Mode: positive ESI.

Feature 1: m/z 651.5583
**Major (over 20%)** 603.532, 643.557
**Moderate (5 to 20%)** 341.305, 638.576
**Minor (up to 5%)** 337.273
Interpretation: Likely inorganic or metal-containing ion. Estimated probability 0.65. Retention 8.1 min.

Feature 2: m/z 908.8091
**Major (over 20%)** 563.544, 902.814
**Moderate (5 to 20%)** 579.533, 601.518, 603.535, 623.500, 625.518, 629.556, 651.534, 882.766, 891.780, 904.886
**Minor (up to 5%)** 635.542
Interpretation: Composition C59H106NO5+; not identified further. Another ion of the same compound would help confirm this. Retention 10.6 min.

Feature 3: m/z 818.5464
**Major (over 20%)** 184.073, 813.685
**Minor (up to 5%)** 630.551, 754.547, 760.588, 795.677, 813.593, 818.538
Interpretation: Best ion formula, uncertain: C45H82KNO7P+. Another ion of the same compound would help confirm this. Retention 7.6 min.

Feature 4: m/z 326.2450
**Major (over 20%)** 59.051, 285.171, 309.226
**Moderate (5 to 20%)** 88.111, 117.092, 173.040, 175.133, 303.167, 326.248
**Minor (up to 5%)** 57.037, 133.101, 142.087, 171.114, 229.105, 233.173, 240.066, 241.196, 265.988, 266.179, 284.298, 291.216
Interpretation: Low-mass fragments fit 117.092 C6H13O2+, 88.111 C5H14N+. Retention 10.9 min.

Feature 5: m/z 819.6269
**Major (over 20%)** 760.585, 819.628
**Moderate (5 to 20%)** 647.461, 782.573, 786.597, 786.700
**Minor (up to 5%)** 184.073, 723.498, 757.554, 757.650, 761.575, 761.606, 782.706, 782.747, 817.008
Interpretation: Best ion formula, uncertain: C54H84NaO4+. Another ion of the same compound would help confirm this. Retention 9.0 min.

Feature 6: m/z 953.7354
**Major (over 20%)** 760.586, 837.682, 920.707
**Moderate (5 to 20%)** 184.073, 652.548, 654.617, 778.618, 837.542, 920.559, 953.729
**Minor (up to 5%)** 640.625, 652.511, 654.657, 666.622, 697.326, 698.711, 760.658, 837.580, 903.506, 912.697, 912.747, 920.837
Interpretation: Fragments: 760.586 C42H83NO8P+, 652.548 C39H74NO6+, 184.073 C5H15NO4P+. Best ion formula, uncertain: C54H102N2O9P+. Retention 8.2 min.

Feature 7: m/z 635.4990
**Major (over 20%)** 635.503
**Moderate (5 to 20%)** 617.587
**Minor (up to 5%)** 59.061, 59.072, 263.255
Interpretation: Best ion formula, uncertain: C37H72KO5+. Another ion of the same compound would help confirm this. Retention 8.4 min.

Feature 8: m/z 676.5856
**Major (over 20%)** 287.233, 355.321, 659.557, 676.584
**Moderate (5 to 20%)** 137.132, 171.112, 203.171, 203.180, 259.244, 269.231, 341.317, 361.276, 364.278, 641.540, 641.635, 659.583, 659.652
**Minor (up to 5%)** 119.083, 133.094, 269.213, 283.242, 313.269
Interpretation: Mass differences fit NH3 to 659.557. Low-mass fragments fit 137.132 C10H17+. Retention 8.3 min.

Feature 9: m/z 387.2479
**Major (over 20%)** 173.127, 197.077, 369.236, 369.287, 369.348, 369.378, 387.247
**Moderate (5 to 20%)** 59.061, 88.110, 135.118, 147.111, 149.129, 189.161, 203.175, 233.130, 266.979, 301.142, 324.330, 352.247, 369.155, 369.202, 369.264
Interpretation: Mass differences fit H2O to 369.236. Retention 9.4 min.

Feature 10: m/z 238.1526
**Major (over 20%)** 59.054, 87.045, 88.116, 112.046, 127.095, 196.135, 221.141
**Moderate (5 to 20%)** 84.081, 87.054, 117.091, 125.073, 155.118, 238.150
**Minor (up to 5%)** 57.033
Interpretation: Low-mass fragments fit 87.054 C3H7N2O+, 84.081 C5H10N+. Retention 11.1 min.

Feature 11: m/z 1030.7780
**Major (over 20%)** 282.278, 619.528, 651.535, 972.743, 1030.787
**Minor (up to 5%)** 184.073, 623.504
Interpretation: Best ion formula, uncertain: C61H109NO9P+. Estimated probability 0.54. Retention 8.4 min.

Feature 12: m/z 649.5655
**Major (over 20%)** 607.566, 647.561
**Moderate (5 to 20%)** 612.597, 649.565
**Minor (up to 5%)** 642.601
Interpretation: Likely inorganic or metal-containing ion. Estimated probability 0.65. Retention 8.8 min.

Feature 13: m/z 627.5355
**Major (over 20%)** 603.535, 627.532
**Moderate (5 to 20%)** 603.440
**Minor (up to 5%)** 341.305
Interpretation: Tentative formulas, best first: C41H71O4+, score 0.54. If right, neutral C41H70O4, [M+H]+. Retention 9.4 min.

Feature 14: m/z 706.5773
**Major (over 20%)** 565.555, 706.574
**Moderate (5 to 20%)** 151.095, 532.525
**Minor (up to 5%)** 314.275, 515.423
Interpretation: Ion C39H81NO7P+, likely [M+H]+ of C39H80NO7P; structure open. Likely class: Glycerophospholipids. This scan alone may not settle the call. Estimated probability 0.87. Retention 7.6 min.

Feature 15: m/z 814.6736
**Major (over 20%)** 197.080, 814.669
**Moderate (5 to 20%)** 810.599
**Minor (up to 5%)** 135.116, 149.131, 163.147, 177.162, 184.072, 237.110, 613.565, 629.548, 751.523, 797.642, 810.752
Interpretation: Ion C54H88NO4+, likely [M+NH4]+ of C54H84O4; structure open. Likely class: Prenol lipids. Estimated probability 0.77. Retention 9.0 min.
Structure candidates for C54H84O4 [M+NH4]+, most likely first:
- ubiquinol-9, COc1c(O)c(C)c(CC=C(C)CCC=C(C)CCC=C(C)CCC=C(C)CCC=C(C)CCC=C(C)CCC=C(C)CCC=C(C)CCC=C(C)C)c(O)c1OC 0.16
- not listed 0.84

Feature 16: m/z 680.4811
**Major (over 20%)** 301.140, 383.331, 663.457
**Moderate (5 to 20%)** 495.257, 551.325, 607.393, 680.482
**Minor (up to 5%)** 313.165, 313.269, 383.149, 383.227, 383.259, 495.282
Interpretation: Best ion formula, uncertain: C42H67NO4P+. The call may need more than this one scan. Estimated probability 0.62. Retention 11.0 min.
Structure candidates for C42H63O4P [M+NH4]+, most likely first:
- Tris(2,4-di-tert-butylphenyl)phosphate, CC(C)(C)c1ccc(OP(=O)(Oc2ccc(C(C)(C)C)cc2C(C)(C)C)Oc2ccc(C(C)(C)C)cc2C(C)(C)C)c(C(C)(C)C)c1 0.43
- not listed 0.57

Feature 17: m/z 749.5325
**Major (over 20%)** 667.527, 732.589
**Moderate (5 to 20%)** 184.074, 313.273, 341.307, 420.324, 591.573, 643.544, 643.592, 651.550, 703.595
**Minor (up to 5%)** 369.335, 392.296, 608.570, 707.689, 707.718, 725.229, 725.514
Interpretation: Assigned ions: 667.527 C36H76O8P+, 643.544 C38H76O5P+, 591.573 C39H75O3+, 313.273 C19H37O3+. Best ion formula, uncertain: C40H78O10P+. Some main peaks are unassigned, so the spectrum may be mixed. Retention 8.1 min.

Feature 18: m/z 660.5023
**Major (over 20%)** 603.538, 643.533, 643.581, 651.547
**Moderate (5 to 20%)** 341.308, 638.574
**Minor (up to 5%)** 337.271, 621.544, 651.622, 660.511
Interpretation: Likely inorganic or metal-containing ion. Estimated probability 0.65. Retention 8.1 min.

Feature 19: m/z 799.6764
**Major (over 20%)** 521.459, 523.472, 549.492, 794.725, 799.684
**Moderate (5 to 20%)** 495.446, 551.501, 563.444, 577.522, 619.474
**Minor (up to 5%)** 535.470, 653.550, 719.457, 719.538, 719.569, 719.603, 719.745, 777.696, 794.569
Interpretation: Composition C49H92NaO6+; not identified further. Another ion of the same compound would help confirm this. Retention 10.1 min.

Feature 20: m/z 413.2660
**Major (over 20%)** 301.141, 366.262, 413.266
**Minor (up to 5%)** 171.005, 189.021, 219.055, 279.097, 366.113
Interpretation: [M+Na]+ of C24H38O4; a weak lead is Dioctyl Phthalate, CCCCCCCCOC(=O)c1ccccc1C(=O)OCCCCCCCC or something close to it. Likely class: Benzene and substituted derivatives. Estimated probability 0.53. Retention 9.6 min.
Structure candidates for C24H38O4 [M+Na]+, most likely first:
- Dioctyl Phthalate, CCCCCCCCOC(=O)c1ccccc1C(=O)OCCCCCCCC 0.53
- Diisooctyl phthalate, CC(C)CCCCCOC(=O)c1ccccc1C(=O)OCCCCCC(C)C 0.08
- CCCCCCCCOC(=O)c1ccccc1C(=O)OCC(C)CC(C)(C)C 0.04
- not listed 0.35

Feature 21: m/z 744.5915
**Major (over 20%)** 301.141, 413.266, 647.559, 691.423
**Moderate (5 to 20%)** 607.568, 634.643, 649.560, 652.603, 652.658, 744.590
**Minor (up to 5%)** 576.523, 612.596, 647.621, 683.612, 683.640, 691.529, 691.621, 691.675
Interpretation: Tentative formulas, best first: C42H83NO7P+, score 0.51. If right, neutral C42H82NO7P, [M+H]+. Retention 8.9 min.

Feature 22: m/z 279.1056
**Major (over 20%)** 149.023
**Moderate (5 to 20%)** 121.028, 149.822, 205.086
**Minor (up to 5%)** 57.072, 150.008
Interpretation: Tentative formulas, best first: C15H19O3S+, score 0.52. If right, neutral C15H18O3S, [M+H]+. Under C15H19O3S+: main product ions: 205.086 C12H13O3+, 149.023 C8H5O3+, 121.028 C7H5O2+. Retention 9.6 min.

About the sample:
Organism or sample type: Mus musculus
Sex: female
Method: QTOF positive mode
Time: 1 year old
Material: retinal tissue
Title: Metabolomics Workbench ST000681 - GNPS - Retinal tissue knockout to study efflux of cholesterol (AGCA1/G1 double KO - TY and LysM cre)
